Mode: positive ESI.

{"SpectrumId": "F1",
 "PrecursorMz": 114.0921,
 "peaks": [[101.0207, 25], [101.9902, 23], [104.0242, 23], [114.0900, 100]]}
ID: Ion formula C6H12NO+; adduct and structure open. A better scan would help confirm this. Observed at 2.4 min.

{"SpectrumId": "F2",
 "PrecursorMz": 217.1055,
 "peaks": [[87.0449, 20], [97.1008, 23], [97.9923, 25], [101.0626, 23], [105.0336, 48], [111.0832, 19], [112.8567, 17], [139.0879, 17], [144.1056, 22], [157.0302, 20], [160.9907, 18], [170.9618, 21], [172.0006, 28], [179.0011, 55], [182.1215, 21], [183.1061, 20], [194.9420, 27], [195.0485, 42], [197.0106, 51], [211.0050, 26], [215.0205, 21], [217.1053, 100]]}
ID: Ion formula probably C10H17O5+. This ion alone may not settle the call. Some main peaks are unassigned, so the spectrum may be mixed. Observed at 2.4 min.

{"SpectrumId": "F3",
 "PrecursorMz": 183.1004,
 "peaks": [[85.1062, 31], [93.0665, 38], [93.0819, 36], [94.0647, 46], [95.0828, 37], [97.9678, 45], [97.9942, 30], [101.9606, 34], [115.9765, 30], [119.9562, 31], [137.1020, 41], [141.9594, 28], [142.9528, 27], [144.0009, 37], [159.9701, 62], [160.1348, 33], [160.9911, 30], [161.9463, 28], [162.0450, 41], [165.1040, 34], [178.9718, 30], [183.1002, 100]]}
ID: Ion formula C10H15O3+; adduct and structure open. A better scan would help confirm this. Some main peaks are unassigned, so the spectrum may be mixed. Observed at 2.4 min.

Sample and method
Source: Homo sapiens
Instrument: maXis (Bruker Daltonics maXis series)
Preparation in this study: Stool swab extraction in 96-well plates; C18 reversed-phase LC-MS/MS, positive mode, maXis QTOF.
Run details: material: human stool
Dataset: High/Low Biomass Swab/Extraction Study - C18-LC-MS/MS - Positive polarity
